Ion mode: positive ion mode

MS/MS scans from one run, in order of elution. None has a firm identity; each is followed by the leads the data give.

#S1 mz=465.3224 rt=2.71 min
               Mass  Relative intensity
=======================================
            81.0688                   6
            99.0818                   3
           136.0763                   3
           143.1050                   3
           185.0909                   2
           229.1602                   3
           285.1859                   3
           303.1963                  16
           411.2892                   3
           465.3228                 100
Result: Ion formula probably C27H45O6+.

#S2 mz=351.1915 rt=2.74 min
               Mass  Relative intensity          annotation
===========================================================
           117.0693                   4             C9H9+
           124.0732                  13
           136.0761                  29          C8H10NO+
           164.0698                  46         C9H10NO2+
           182.0820                 100         C9H12NO3+
           183.0825                  14
           226.0995                   6
           275.1357                   4
           281.8111                   5
           351.1910                   6 C18H27N2O5+ precursor
Result: Likely formula C18H26N2O5 ([M+H]+, ion C18H27N2O5+). A better scan would help confirm this. (p = 0.71)

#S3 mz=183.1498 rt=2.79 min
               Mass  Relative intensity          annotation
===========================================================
            77.0024                   2
            85.0666                   5
            86.0658                   4
           130.9689                   4
           144.0242                   2
           152.0261                   3
           156.1391                 100 C9H18NO+ (HCN lost)
           157.1428                  12
           161.1015                   3
           183.1497                  60 C10H19N2O+ precursor
Result: Likely formula C10H18N2O ([M+H]+, ion C10H19N2O+). A better scan would help confirm this. (p = 0.91)

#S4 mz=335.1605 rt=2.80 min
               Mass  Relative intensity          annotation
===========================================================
           187.0858                  14        C11H11N2O+
           201.1381                  16         C13H17N2+
           227.0816                  13
           228.0886                  24      C13H12N2O2+•
           229.1349                  39
           243.1183                  19
           257.1297                  87 C15H17N2O2+ (C2H6O3 lost)
           285.1219                  72 C16H17N2O3+ (CH6O2 lost)
           303.1349                 100 C16H19N2O4+ (CH4O lost)
           304.1385                  24
Result: Ion formula probably C17H23N2O5+. (p = 0.56)

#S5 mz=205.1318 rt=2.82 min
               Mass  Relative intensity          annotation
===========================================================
            97.9805                   6
           102.0517                   6
           128.0443                  11
           144.9771                   9
           177.0790                   8
           178.1208                  61 C9H17NNaO+ (HCN lost)
           181.0362                   7
           196.0607                   6
           196.1307                  12
           205.1308                 100 C10H18N2NaO+ precursor
Result: Composition C10H18N2NaO+; not identified further. A better scan would help confirm this. (p = 0.92)

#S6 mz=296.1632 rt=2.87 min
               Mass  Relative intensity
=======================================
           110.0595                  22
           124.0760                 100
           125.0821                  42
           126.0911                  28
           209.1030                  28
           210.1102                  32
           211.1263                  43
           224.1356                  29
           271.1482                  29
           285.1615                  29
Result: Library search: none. Formula: undetermined. Small ions: 124.0760 C7H10NO+.

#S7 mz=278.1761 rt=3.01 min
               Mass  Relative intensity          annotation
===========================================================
            86.0956                  22           C5H12N+
            91.0485                   2
           112.0752                   4          C6H10NO+
           131.0509                   6
           149.0584                   3
           150.0582                   2
           168.1373                   8         C10H18NO+
           215.0986                   2
           236.0065                   3
           278.1763                 100 C16H24NO3+ precursor
Result: Likely formula C16H23NO3 ([M+H]+, ion C16H24NO3+). (p = 0.80)

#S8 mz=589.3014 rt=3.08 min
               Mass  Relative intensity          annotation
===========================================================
           318.1657                  26       C13H24N3O6+
           333.1860                  46         C23H25O2+
           346.1957                 100       C15H28N3O6+
           347.1910                  34       C14H27N4O6+
           348.2068                  36        C22H26N3O+
           464.2206                  81
           465.2201                  55
           466.2322                  57       C26H32N3O5+
           467.2401                  26         C28H35O6+
           589.3015                  95 C33H41N4O6+ precursor
Result: Likely formula C33H40N4O6 ([M+H]+, ion C33H41N4O6+). (p = 0.78).
Structure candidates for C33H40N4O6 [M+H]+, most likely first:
- CC=C1C(=CC2=NC(=Cc3[nH]c(CC4NC(=O)C(CC)=C4C)c(C)c3CCC(=O)O)C(CCC(=O)O)=C2C)NC(=O)C1C (in silico): 0.10
- something else: 0.90
